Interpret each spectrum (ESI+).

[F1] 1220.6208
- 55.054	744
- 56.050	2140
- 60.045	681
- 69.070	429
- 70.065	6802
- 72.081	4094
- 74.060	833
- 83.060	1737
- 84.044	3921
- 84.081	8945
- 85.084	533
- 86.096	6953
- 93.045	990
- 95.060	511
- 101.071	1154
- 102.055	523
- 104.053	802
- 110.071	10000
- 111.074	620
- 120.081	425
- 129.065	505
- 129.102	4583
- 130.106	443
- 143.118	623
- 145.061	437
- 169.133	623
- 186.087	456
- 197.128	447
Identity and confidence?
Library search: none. No confident formula. By mass alone: 143.118 C7H15N2O+, 129.102 C6H13N2O+, 129.065 C5H9N2O2+, 110.071 C5H8N3+, 102.055 C4H8NO2+, 101.071 C4H9N2O+, 95.060 C5H7N2+, 93.045 C5H5N2+, 86.096 C5H12N+, 84.081 C5H10N+, 84.044 C4H6NO+, 83.060 C4H7N2+, 74.060 C3H8NO+, 72.081 C4H10N+, 70.065 C4H8N+, 60.045 C2H6NO+, 56.050 C3H6N+, 55.054 C4H7+. Retention time: 4.2 min.

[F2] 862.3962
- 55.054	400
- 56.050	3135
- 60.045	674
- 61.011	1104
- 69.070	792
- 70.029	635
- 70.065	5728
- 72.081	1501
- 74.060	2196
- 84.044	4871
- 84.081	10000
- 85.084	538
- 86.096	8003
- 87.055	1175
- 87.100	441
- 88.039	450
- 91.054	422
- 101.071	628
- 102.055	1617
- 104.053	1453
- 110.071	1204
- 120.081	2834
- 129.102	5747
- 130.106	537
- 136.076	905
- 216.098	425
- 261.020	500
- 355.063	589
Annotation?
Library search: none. No confident formula. By mass alone: 136.076 C8H10NO+, 129.102 C6H13N2O+, 120.081 C8H10N+, 110.071 C5H8N3+, 102.055 C4H8NO2+, 101.071 C4H9N2O+, 87.055 C3H7N2O+, 86.096 C5H12N+, 84.081 C5H10N+, 84.044 C4H6NO+, 74.060 C3H8NO+, 72.081 C4H10N+, 70.065 C4H8N+, 70.029 C3H4NO+, 69.070 C5H9+, 60.045 C2H6NO+, 56.050 C3H6N+. Retention time: 4.6 min.

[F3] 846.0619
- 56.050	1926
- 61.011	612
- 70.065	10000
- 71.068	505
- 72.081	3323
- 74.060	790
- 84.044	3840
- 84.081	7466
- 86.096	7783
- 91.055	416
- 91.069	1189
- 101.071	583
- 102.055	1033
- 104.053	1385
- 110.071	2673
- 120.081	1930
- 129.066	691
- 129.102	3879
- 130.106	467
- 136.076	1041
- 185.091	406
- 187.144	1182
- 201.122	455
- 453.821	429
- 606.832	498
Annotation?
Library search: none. No confident formula. By mass alone: 136.076 C8H10NO+, 129.102 C6H13N2O+, 129.066 C5H9N2O2+, 120.081 C8H10N+, 110.071 C5H8N3+, 102.055 C4H8NO2+, 101.071 C4H9N2O+, 86.096 C5H12N+, 84.081 C5H10N+, 84.044 C4H6NO+, 74.060 C3H8NO+, 72.081 C4H10N+, 70.065 C4H8N+, 56.050 C3H6N+. Retention time: 4.5 min.

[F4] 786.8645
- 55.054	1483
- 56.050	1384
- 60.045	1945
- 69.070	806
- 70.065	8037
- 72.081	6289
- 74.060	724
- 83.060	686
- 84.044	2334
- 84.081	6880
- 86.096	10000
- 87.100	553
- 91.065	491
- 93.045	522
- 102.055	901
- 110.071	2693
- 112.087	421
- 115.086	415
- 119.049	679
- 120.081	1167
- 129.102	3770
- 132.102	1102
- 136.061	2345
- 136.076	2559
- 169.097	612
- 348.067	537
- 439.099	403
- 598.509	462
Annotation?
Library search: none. No confident formula. By mass alone: 169.097 C8H13N2O2+, 136.076 C8H10NO+, 136.061 C5H6N5+, 132.102 C6H14NO2+, 129.102 C6H13N2O+, 120.081 C8H10N+, 110.071 C5H8N3+, 102.055 C4H8NO2+, 93.045 C5H5N2+, 86.096 C5H12N+, 84.081 C5H10N+, 84.044 C4H6NO+, 83.060 C4H7N2+, 74.060 C3H8NO+, 72.081 C4H10N+, 70.065 C4H8N+, 69.070 C5H9+, 60.045 C2H6NO+, 56.050 C3H6N+, 55.054 C4H7+. Retention time: 4.5 min.

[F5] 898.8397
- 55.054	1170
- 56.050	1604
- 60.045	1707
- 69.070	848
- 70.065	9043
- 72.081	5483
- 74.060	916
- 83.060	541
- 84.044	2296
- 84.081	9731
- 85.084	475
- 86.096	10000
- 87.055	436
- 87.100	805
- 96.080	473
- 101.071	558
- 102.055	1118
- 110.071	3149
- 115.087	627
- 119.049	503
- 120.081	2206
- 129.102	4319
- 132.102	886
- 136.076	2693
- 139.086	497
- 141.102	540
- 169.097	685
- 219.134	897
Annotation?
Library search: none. No confident formula. By mass alone: 141.102 C7H13N2O+, 136.076 C8H10NO+, 132.102 C6H14NO2+, 129.102 C6H13N2O+, 120.081 C8H10N+, 115.087 C5H11N2O+, 110.071 C5H8N3+, 102.055 C4H8NO2+, 101.071 C4H9N2O+, 86.096 C5H12N+, 84.081 C5H10N+, 84.044 C4H6NO+, 83.060 C4H7N2+, 74.060 C3H8NO+, 72.081 C4H10N+, 70.065 C4H8N+, 69.070 C5H9+, 60.045 C2H6NO+, 56.050 C3H6N+, 55.054 C4H7+. Retention time: 4.5 min.

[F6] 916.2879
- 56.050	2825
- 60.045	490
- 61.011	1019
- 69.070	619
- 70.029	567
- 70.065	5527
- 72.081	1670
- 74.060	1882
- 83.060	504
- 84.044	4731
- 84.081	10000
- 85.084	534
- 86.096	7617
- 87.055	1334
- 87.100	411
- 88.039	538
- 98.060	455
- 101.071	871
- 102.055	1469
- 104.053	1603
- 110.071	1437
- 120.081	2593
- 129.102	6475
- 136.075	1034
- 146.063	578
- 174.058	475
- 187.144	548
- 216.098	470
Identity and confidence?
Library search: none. No confident formula. By mass alone: 136.075 C8H10NO+, 129.102 C6H13N2O+, 120.081 C8H10N+, 110.071 C5H8N3+, 102.055 C4H8NO2+, 101.071 C4H9N2O+, 88.039 C3H6NO2+, 87.055 C3H7N2O+, 86.096 C5H12N+, 84.081 C5H10N+, 84.044 C4H6NO+, 83.060 C4H7N2+, 74.060 C3H8NO+, 72.081 C4H10N+, 70.065 C4H8N+, 70.029 C3H4NO+, 69.070 C5H9+, 56.050 C3H6N+. Retention time: 4.6 min.

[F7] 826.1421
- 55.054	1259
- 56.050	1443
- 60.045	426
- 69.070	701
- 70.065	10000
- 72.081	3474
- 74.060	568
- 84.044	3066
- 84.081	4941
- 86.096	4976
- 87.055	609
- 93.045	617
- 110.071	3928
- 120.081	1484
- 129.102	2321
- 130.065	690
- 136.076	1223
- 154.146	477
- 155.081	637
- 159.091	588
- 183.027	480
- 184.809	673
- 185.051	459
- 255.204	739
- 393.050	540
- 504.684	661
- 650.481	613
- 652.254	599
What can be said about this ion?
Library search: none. No confident formula. By mass alone: 159.091 C10H11N2+, 155.081 C7H11N2O2+, 136.076 C8H10NO+, 130.065 C9H8N+, 129.102 C6H13N2O+, 120.081 C8H10N+, 110.071 C5H8N3+, 93.045 C5H5N2+, 87.055 C3H7N2O+, 86.096 C5H12N+, 84.081 C5H10N+, 84.044 C4H6NO+, 74.060 C3H8NO+, 72.081 C4H10N+, 70.065 C4H8N+, 69.070 C5H9+, 56.050 C3H6N+, 55.054 C4H7+. Retention time: 4.9 min.

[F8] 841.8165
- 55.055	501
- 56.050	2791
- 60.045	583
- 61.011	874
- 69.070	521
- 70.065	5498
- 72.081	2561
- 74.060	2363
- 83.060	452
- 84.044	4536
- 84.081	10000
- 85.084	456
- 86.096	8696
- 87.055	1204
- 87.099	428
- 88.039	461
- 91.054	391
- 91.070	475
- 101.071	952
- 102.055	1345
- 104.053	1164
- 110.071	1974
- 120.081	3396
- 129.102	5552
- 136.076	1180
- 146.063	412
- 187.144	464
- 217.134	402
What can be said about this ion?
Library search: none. No confident formula. By mass alone: 136.076 C8H10NO+, 129.102 C6H13N2O+, 120.081 C8H10N+, 110.071 C5H8N3+, 102.055 C4H8NO2+, 101.071 C4H9N2O+, 87.055 C3H7N2O+, 86.096 C5H12N+, 84.081 C5H10N+, 84.044 C4H6NO+, 74.060 C3H8NO+, 72.081 C4H10N+, 70.065 C4H8N+, 69.070 C5H9+, 60.045 C2H6NO+, 56.050 C3H6N+, 55.055 C4H7+. Retention time: 4.8 min.

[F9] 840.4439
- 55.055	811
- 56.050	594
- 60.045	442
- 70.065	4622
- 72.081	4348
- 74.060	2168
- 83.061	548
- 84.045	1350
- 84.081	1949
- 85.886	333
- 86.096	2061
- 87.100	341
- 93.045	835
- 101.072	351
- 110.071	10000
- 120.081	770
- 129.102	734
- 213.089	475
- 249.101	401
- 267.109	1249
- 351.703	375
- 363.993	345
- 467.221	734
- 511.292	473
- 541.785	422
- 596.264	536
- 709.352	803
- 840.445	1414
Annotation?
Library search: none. No confident formula. By mass alone: 129.102 C6H13N2O+, 120.081 C8H10N+, 110.071 C5H8N3+, 93.045 C5H5N2+, 86.096 C5H12N+, 84.081 C5H10N+, 84.045 C4H6NO+, 83.061 C4H7N2+, 74.060 C3H8NO+, 72.081 C4H10N+, 70.065 C4H8N+, 56.050 C3H6N+, 55.055 C4H7+. Retention time: 4.3 min.

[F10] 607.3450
- 70.065	2168 "C4H8N+"
- 84.081	7026 "C5H10N+"
- 86.060	413 "C4H8NO+"
- 86.097	675 "C5H12N+"
- 91.054	790 "C7H7+"
- 91.069	332
- 110.071	871 "C5H8N3+"
- 114.055	409 "C5H8NO2+"
- 119.049	986 "C8H7O+"
- 129.102	7471 "C6H13N2O+"
- 136.076	10000 "C8H10NO+"
- 147.113	353
- 185.092	398
- 207.113	359
- 260.197	1556 "C12H26N3O3+"
- 292.166	771 "C15H22N3O3+"
- 320.161	482 "C16H22N3O4+"
- 348.155	878 "C17H22N3O5+"
- 423.260	542 "C21H35N4O5+"
- 607.345	4836 "C29H47N6O8+ precursor"
What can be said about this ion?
Ion formula probably C29H47N6O8+. This ion alone may not settle the call. Estimated probability 0.69. Retention time: 4.1 min.

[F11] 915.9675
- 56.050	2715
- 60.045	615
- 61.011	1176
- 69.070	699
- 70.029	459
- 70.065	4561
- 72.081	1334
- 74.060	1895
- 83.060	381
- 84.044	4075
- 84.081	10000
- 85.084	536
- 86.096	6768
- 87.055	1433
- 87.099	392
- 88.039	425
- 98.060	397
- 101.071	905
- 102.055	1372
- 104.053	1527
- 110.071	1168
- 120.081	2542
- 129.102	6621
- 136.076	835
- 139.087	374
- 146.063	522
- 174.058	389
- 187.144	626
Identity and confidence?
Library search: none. No confident formula. By mass alone: 136.076 C8H10NO+, 129.102 C6H13N2O+, 120.081 C8H10N+, 110.071 C5H8N3+, 102.055 C4H8NO2+, 101.071 C4H9N2O+, 87.055 C3H7N2O+, 86.096 C5H12N+, 84.081 C5H10N+, 84.044 C4H6NO+, 74.060 C3H8NO+, 72.081 C4H10N+, 70.065 C4H8N+, 69.070 C5H9+, 60.045 C2H6NO+, 56.050 C3H6N+. Retention time: 4.6 min.

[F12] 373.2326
- 55.054	2795 "C4H7+"
- 70.065	399
- 81.070	320
- 82.065	462 "C5H8N+"
- 83.049	860 "C5H7O+"
- 83.085	1930 "C6H11+"
- 86.096	475 "C5H12N+"
- 100.076	1710 "C5H10NO+"
- 100.112	6064 "C6H14N+"
- 101.060	392
- 111.044	2268 "C6H7O2+"
- 112.076	585 "C6H10NO+"
- 126.091	593 "C7H12NO+"
- 128.071	2510 "C6H10NO2+"
- 140.071	779 "C7H10NO2+"
- 182.154	8452 "C11H20NO+"
- 209.165	385
- 210.149	10000 "C12H20NO2+"
- 227.175	951 "C12H23N2O2+"
- 228.159	2927 "C12H22NO3+ (*CCCCCCNC(=O)CCCCC(=O)O)"
- 245.186	496 "C12H25N2O3+ (*NCCCCCCNC(=O)CCCCC(=O)O)"
- 309.217	319
- 337.212	5034 "C18H29N2O4+"
- 355.222	6211 "C18H31N2O5+"
- 373.232	2454 "C18H33N2O6+ precursor"
What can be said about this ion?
Likely O=C(O)CCCCC(=O)NCCCCCCNC(=O)CCCCC(=O)O (C18H32N2O6, [M+H]+). Estimated probability 0.75. Retention time: 4.1 min.
Ranked candidates for C18H32N2O6 [M+H]+: O=C(O)CCCCC(=O)NCCCCCCNC(=O)CCCCC(=O)O (0.75); none of these (0.25)

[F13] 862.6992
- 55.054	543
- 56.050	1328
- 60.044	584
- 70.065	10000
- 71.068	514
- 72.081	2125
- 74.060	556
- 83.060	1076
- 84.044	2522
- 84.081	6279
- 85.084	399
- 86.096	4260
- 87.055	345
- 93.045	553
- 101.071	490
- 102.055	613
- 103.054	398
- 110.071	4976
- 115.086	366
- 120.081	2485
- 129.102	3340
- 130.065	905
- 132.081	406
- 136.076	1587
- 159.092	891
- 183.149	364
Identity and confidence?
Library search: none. No confident formula. By mass alone: 159.092 C10H11N2+, 136.076 C8H10NO+, 130.065 C9H8N+, 129.102 C6H13N2O+, 120.081 C8H10N+, 110.071 C5H8N3+, 102.055 C4H8NO2+, 93.045 C5H5N2+, 86.096 C5H12N+, 84.081 C5H10N+, 84.044 C4H6NO+, 83.060 C4H7N2+, 74.060 C3H8NO+, 72.081 C4H10N+, 70.065 C4H8N+, 60.044 C2H6NO+, 56.050 C3H6N+, 55.054 C4H7+. Retention time: 4.9 min.

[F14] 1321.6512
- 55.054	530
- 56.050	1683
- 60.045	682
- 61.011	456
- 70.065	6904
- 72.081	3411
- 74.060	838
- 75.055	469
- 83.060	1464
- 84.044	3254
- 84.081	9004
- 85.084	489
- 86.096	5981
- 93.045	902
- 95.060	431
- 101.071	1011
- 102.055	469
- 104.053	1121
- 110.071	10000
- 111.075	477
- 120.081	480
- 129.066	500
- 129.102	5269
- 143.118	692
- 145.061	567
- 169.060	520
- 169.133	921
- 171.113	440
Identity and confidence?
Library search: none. No confident formula. By mass alone: 169.133 C9H17N2O+, 169.060 C7H9N2O3+, 145.061 C5H9N2O3+, 143.118 C7H15N2O+, 129.102 C6H13N2O+, 129.066 C5H9N2O2+, 110.071 C5H8N3+, 101.071 C4H9N2O+, 93.045 C5H5N2+, 86.096 C5H12N+, 84.081 C5H10N+, 84.044 C4H6NO+, 83.060 C4H7N2+, 74.060 C3H8NO+, 72.081 C4H10N+, 70.065 C4H8N+, 60.045 C2H6NO+, 56.050 C3H6N+, 55.054 C4H7+. Retention time: 4.1 min.

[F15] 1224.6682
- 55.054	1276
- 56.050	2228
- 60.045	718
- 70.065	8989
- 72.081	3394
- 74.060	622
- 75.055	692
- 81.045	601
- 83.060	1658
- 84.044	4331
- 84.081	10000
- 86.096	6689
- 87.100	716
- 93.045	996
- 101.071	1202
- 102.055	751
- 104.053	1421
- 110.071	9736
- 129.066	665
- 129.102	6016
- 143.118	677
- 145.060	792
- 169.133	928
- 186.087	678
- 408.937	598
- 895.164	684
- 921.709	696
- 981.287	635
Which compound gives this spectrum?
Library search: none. No confident formula. By mass alone: 145.060 C5H9N2O3+, 143.118 C7H15N2O+, 129.102 C6H13N2O+, 129.066 C5H9N2O2+, 110.071 C5H8N3+, 102.055 C4H8NO2+, 101.071 C4H9N2O+, 93.045 C5H5N2+, 86.096 C5H12N+, 84.081 C5H10N+, 84.044 C4H6NO+, 83.060 C4H7N2+, 81.045 C4H5N2+, 75.055 C2H7N2O+, 74.060 C3H8NO+, 72.081 C4H10N+, 70.065 C4H8N+, 60.045 C2H6NO+, 56.050 C3H6N+, 55.054 C4H7+. Retention time: 4.2 min.

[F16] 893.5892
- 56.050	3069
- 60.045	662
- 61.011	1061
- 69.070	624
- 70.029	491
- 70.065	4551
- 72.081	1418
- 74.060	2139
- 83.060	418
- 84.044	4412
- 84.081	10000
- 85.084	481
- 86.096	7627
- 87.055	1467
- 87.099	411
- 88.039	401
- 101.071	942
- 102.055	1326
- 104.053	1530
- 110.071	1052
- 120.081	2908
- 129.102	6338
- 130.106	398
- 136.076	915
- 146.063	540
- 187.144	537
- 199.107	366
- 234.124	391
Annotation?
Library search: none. No confident formula. By mass alone: 136.076 C8H10NO+, 129.102 C6H13N2O+, 120.081 C8H10N+, 110.071 C5H8N3+, 102.055 C4H8NO2+, 101.071 C4H9N2O+, 87.055 C3H7N2O+, 86.096 C5H12N+, 84.081 C5H10N+, 84.044 C4H6NO+, 74.060 C3H8NO+, 72.081 C4H10N+, 70.065 C4H8N+, 69.070 C5H9+, 60.045 C2H6NO+, 56.050 C3H6N+. Retention time: 4.6 min.

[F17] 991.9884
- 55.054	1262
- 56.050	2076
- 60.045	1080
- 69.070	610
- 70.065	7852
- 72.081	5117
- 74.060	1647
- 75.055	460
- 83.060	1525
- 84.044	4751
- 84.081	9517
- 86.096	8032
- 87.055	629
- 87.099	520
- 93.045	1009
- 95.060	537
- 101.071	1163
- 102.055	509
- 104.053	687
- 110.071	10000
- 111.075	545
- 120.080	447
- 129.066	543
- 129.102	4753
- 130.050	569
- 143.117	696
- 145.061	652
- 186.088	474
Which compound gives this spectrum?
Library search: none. No confident formula. By mass alone: 145.061 C5H9N2O3+, 130.050 C5H8NO3+, 129.102 C6H13N2O+, 129.066 C5H9N2O2+, 110.071 C5H8N3+, 102.055 C4H8NO2+, 101.071 C4H9N2O+, 95.060 C5H7N2+, 93.045 C5H5N2+, 87.055 C3H7N2O+, 86.096 C5H12N+, 84.081 C5H10N+, 84.044 C4H6NO+, 83.060 C4H7N2+, 74.060 C3H8NO+, 72.081 C4H10N+, 70.065 C4H8N+, 69.070 C5H9+, 60.045 C2H6NO+, 56.050 C3H6N+, 55.054 C4H7+. Retention time: 4.2 min.

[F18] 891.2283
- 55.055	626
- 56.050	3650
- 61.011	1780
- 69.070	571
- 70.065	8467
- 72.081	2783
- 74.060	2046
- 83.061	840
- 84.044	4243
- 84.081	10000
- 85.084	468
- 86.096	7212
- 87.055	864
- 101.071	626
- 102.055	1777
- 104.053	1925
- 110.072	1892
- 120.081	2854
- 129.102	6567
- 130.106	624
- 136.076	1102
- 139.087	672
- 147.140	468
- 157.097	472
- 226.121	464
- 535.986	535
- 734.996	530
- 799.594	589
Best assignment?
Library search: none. No confident formula. By mass alone: 139.087 C7H11N2O+, 136.076 C8H10NO+, 129.102 C6H13N2O+, 120.081 C8H10N+, 102.055 C4H8NO2+, 101.071 C4H9N2O+, 87.055 C3H7N2O+, 86.096 C5H12N+, 84.081 C5H10N+, 84.044 C4H6NO+, 83.061 C4H7N2+, 74.060 C3H8NO+, 72.081 C4H10N+, 70.065 C4H8N+, 69.070 C5H9+, 56.050 C3H6N+, 55.055 C4H7+. Retention time: 4.6 min.

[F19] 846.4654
- 55.054	792 "C4H7+"
- 56.050	1931 "C3H6N+"
- 61.011	573
- 69.070	863 "C5H9+"
- 70.065	8794 "C4H8N+"
- 72.081	3752 "C4H10N+"
- 74.060	856 "C3H8NO+"
- 83.060	695 "C4H7N2+"
- 84.044	3499 "C4H6NO+"
- 84.081	10000 "C5H10N+"
- 85.084	468
- 86.096	8862 "C5H12N+"
- 87.100	534
- 88.039	500 "C3H6NO2+"
- 91.062	440
- 101.071	1069 "C4H9N2O+"
- 102.055	1266 "C4H8NO2+"
- 104.053	1912
- 110.071	1859 "C5H8N3+"
- 112.087	506 "C5H10N3+"
- 120.081	1195 "C8H10N+"
- 129.102	3806 "C6H13N2O+"
- 136.076	858 "C8H10NO+"
- 143.118	437 "C7H15N2O+"
- 149.074	705
- 187.144	991 "C9H19N2O2+"
- 201.123	529 "C9H17N2O3+"
- 260.105	704
What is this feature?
Ion formula probably C46H64N5O10+. This ion alone may not settle the call. Estimated probability 0.54. Retention time: 4.3 min.

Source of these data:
Source: Mus musculus
Mass spectrometer: Q Exactive
Extract: 70% methanol
Genotype: wild type
Material: feces
Title: BAAT knockout mouse metabolome
